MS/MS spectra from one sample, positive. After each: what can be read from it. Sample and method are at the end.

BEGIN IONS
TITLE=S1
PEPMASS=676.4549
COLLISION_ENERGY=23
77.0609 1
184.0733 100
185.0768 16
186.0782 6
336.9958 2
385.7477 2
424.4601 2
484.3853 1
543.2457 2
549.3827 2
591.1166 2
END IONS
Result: Composition C35H67NO9P+; not identified further. Class: Glycerophospholipids. A better scan would help confirm this. RT = 4.9 min.
Peaks:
m/z 184.0733 C5H15NO4P+

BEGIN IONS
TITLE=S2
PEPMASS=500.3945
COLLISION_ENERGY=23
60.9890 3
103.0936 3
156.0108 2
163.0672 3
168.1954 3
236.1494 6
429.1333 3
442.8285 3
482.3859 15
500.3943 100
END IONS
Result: Tentative composition C28H54NO6+. RT = 5.0 min

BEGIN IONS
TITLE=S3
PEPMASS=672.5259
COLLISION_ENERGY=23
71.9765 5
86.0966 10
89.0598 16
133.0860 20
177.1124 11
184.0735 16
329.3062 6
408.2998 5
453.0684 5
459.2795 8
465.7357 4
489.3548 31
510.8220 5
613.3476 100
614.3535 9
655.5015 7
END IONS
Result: C34H74NO11+; most likely C34H70O11 as [M+NH4]+. No structure assigned. RT = 5.0 min

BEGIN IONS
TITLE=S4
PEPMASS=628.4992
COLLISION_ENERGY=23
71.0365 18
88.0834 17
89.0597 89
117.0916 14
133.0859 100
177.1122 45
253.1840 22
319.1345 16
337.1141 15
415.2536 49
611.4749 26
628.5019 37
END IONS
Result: [M+NH4]+ of C32H66O10; a weak lead is CCCCCCCCCCCCCCOCCOCCOCCOCCOCCOCCOCCOCCOCCO or something close to it. Class: Organooxygen compounds. RT = 5.0 min.
Ranked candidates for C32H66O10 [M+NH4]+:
CCCCCCCCCCCCCCOCCOCCOCCOCCOCCOCCOCCOCCOCCO: 37%
not listed: 63%
Peaks:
m/z 89.0597 C4H9O2+
m/z 117.0916 C6H13O2+
m/z 133.0859 C6H13O3+
m/z 177.1122 C8H17O4+
m/z 415.2536 C18H39O10+
m/z 628.5019 C32H70NO10+ (precursor)

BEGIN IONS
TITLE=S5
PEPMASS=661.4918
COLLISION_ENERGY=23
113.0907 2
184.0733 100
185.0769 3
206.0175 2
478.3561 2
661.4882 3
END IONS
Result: Tentative composition C35H70N2O7P+. A better scan would help confirm this. RT = 4.9 min.
Peaks:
m/z 184.0733 C5H15NO4P+
m/z 661.4882 C35H70N2O7P+ (precursor)

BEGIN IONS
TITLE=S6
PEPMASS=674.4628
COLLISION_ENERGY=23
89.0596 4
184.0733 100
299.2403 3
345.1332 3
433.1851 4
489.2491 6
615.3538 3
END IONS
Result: Formula candidates: C39H64NO8+, score 0.75. If right, neutral C39H63NO8, [M+H]+. If C39H64NO8+: assigned ions: 489.2491 C27H37O8+, 433.1851 C23H29O8+. RT = 5.0 min

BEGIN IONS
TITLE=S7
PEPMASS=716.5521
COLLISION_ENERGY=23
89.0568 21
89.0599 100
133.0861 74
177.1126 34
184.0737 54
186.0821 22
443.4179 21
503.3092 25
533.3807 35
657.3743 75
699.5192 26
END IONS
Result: Unassigned. RT = 4.9 min

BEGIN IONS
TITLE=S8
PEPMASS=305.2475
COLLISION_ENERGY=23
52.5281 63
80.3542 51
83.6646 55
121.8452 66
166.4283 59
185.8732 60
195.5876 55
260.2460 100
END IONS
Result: Tentative composition C20H33O2+. Much of the strong signal is not assigned to this ion. RT = 4.9 min

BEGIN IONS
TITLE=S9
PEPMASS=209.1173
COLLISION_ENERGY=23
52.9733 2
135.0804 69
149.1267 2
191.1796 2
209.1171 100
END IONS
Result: C12H17O3+; most likely C12H16O3 as [M+H]+. No structure assigned. RT = 5.0 min.
Peaks:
m/z 135.0804 C9H11O+ (loss of C3H6O2)
m/z 209.1171 C12H17O3+ (precursor)

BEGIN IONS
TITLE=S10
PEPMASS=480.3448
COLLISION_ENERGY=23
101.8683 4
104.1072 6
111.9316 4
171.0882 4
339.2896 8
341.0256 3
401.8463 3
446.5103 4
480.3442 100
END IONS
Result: A weak lead: LPC O-16:1, C24H50NO6P, [M+H]+. RT = 4.9 min

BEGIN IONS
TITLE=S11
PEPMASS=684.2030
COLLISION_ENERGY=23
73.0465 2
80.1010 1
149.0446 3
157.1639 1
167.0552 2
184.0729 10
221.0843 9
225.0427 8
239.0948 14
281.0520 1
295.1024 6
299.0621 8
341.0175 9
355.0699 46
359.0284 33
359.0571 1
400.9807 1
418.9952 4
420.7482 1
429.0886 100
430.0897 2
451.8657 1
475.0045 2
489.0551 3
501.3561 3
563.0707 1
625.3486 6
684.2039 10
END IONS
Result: Likely siloxane background ion. RT = 4.9 min

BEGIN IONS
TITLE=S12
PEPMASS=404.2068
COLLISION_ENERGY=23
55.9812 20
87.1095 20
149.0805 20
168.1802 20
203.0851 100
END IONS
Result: Tentative composition C22H30NO6+. RT = 5.0 min.
Peaks:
m/z 149.0805 C6H13O4+
m/z 203.0851 C16H11+

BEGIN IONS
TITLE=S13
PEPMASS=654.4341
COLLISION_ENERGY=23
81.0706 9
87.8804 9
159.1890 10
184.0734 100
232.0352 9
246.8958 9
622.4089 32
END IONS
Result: Tentative composition C32H65NO10P+. Another ion of the same compound would help confirm this. RT = 5.0 min.
Peaks:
m/z 81.0706 C6H9+
m/z 184.0734 C5H15NO4P+
m/z 622.4089 C31H61NO9P+ (loss of CH4O)

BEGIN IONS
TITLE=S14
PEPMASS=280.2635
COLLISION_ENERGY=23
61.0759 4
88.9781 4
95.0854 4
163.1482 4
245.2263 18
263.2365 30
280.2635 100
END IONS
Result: Composition C18H34NO+; not identified further. A better scan would help confirm this. RT = 4.9 min.
Peaks:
m/z 95.0854 C7H11+
m/z 163.1482 C12H19+
m/z 245.2263 C18H29+ (loss of H2O + NH3)
m/z 263.2365 C18H31O+ (loss of NH3)
m/z 280.2635 C18H34NO+ (precursor)

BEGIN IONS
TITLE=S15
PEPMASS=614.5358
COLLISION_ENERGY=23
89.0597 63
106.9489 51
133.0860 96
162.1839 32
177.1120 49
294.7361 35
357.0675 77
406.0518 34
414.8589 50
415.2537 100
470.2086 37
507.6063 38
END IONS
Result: Composition C36H72NO6+; not identified further. A better scan would help confirm this. Much of the strong signal is not assigned to this ion. RT = 4.9 min

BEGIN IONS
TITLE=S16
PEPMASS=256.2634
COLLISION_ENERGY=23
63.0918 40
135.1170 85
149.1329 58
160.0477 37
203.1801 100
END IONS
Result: Tentative composition C16H34NO+. Much of the strong signal is not assigned to this ion. RT = 5.0 min

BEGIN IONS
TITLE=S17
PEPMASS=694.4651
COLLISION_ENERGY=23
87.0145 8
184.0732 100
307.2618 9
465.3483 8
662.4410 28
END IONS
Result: A weak lead: PS 29:0, C35H68NO10P, [M+H]+. RT = 5.0 min.
Peaks:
m/z 184.0732 C5H15NO4P+

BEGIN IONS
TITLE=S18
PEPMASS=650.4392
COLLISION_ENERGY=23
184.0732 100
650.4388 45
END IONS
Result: C33H65NO9P+; most likely C33H64NO9P as [M+H]+. No structure assigned. Class: Glycerophospholipids. A better scan would help confirm this. RT = 4.9 min.
Peaks:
m/z 184.0732 C5H15NO4P+
m/z 650.4388 C33H65NO9P+ (precursor)

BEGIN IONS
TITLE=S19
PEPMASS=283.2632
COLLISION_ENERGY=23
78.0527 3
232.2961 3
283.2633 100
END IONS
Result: Composition C18H35O2+; not identified further. May be an in-source fragment. RT = 5.0 min

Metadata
Sample origin: Homo sapiens
MS platform: Thermo Orbitrap Exploris 240
Study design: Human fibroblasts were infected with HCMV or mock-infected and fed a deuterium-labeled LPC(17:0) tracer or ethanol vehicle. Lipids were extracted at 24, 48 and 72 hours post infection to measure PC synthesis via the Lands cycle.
Time: 48 hours post infection
Strain: HFF-hTERT fibroblasts
Treatment: mock infection
Material: cultured fibroblast cells
This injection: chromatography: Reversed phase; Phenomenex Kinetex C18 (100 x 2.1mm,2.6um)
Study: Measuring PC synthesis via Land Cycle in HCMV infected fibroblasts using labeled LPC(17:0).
